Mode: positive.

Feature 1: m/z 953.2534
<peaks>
(181.0492; 0.38) (C9H9O4+)
(199.0600; 0.04)
(287.0544; 1.00) (C15H11O6+)
(325.0919; 0.03)
(343.1018; 0.02)
(449.1071; 0.12) (C21H21O11+)
</peaks>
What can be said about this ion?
Best ion formula, uncertain: C42H49O25+. Likely class: Tannins. Retention time: 3.6 min.

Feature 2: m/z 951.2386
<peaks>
(135.0437; 0.01)
(145.0281; 0.01)
(163.0387; 0.29) (C9H7O3+)
(181.0491; 0.02)
(303.0494; 1.00) (C15H11O7+)
(307.0815; 0.04)
(319.0443; 0.04) (C15H11O8+)
(325.0896; 0.03)
(337.4016; 0.02)
(374.2938; 0.01)
(465.1021; 0.35) (C21H21O12+)
(481.1004; 0.02)
(723.5847; 0.01)
(745.8353; 0.01)
</peaks>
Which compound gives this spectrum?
[M+H]+ of C42H46O25; a weak lead is O=C(C=Cc1ccc(O)c(O)c1)OCC1OC(OC2C(Oc3c(-c4ccc(O)c(O)c4)oc4cc(OC5OC(CO)C(O)C(O)C5O)cc(O)c4c3=O)OC(CO)C(O)C2O)C(O)C(O)C1O or something close to it. Likely class: Flavonoids. Retention time: 3.6 min.
Chance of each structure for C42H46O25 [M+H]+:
  O=C(C=Cc1ccc(O)c(O)c1)OCC1OC(OC2C(Oc3c(-c4ccc(O)c(O)c4)oc4cc(OC5OC(CO)C(O)C(O)C5O)cc(O)c4c3=O)OC(CO)C(O)C2O)C(O)C(O)C1O: 0.16
  Quercetin 3-(2-caffeoylsophoroside) 7-glucoside, O=C(C=Cc1ccc(O)c(O)c1)OC1C(OC2C(Oc3c(-c4ccc(O)c(O)c4)oc4cc(OC5OC(CO)C(O)C(O)C5O)cc(O)c4c3=O)OC(CO)C(O)C2O)OC(CO)C(O)C1O: 0.08
  O=C(C=Cc1ccc(O)c(O)c1)OCC1OC(Oc2c(-c3ccc(O)c(O)c3)oc3cc(OC4OC(CO)C(O)C(O)C4O)cc(O)c3c2=O)C(OC2OC(CO)C(O)C(O)C2O)C(O)C1O (in silico): 0.04
  other: 0.72

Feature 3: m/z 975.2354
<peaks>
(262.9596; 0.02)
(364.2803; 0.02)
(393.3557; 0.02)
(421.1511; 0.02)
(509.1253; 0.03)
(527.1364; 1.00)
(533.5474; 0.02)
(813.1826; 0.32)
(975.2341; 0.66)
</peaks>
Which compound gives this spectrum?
Best ion formula, uncertain: C42H48NaO25+. Another ion of the same compound would help confirm this. Much of the strong signal is not assigned to this ion. Retention time: 3.6 min.

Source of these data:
Sample origin: Adromischus cristatus
Mass spectrometer: Orbitrap Fusion
Study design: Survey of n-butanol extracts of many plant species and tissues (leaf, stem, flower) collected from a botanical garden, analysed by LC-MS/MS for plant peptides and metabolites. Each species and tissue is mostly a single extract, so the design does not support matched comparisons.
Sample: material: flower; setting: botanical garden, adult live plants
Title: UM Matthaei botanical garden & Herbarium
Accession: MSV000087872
